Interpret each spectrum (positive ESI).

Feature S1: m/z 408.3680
89.0597 <100>
133.0863 <41>
57.0706 <27> "C4H9+"
71.0861 <27> "C5H11+"
195.1235 <24> "C8H19O5+"
85.1018 <10> "C6H13+"
391.3440 <9>
64.9779 <8>
107.0703 <8> "C4H11O3+"
117.8553 <6>
50.9333 <5>
Call: Tentatively 2-[2-[2-(2-tetradecoxyethoxy)ethoxy]ethoxy]ethanol, CCCCCCCCCCCCCCOCCOCCOCCOCCO or a related isomer (C22H46O5, [M+NH4]+). Class: Organooxygen compounds. Elutes at 7.9 min.
Structure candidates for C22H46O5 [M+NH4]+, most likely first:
- 0.68 2-[2-[2-(2-tetradecoxyethoxy)ethoxy]ethoxy]ethanol, CCCCCCCCCCCCCCOCCOCCOCCOCCO
- 0.32 something else

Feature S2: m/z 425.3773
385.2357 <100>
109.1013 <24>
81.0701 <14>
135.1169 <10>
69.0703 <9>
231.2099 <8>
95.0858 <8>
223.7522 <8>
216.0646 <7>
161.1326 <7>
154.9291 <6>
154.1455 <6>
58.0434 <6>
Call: Tentative composition C30H49O+. This ion alone may not settle the call. Some main peaks are unassigned, so the spectrum may be mixed. Elutes at 8.6 min.

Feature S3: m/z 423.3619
151.1122 <100> "C10H15O+"
69.0703 <91> "C5H9+"
90.9765 <49>
123.1171 <46> "C9H15+"
82.9451 <43>
109.1012 <41> "C8H13+"
81.0702 <40> "C6H9+"
257.2260 <31> "C19H29+"
95.0857 <14> "C7H11+"
158.9654 <11>
147.1170 <11> "C11H15+"
226.9533 <9>
423.3632 <9> "C30H47O+ precursor"
121.1013 <9> "C9H13+"
135.1171 <8> "C10H15+"
93.0701 <7> "C7H9+"
337.9924 <7>
69.0337 <7> "C4H5O+"
83.9595 <6>
Call: Tentative composition C30H47O+. Elutes at 8.9 min.
Structure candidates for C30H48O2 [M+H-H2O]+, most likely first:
- 0.25 Ganodermadiol, CC(=CCCC(C)C1CCC2(C)C3=CCC4C(C)(CCC(O)C4(C)C)C3=CCC12C)CO
- 0.05 CC(C)=CCCC(C)C1CC(O)C2(C)C3=CCC4C(C)(CCC(O)C4(C)C)C3=CCC12C
- 0.70 something else

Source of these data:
Species: Rattus norvegicus
Acquired on: Q Exactive
Preparation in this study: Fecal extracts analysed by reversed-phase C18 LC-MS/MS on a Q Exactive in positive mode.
Run details: treatment: control diet; setting: chronic disruption of rhythms; material: feces
Dataset: ONR Primary - Rat - fecal
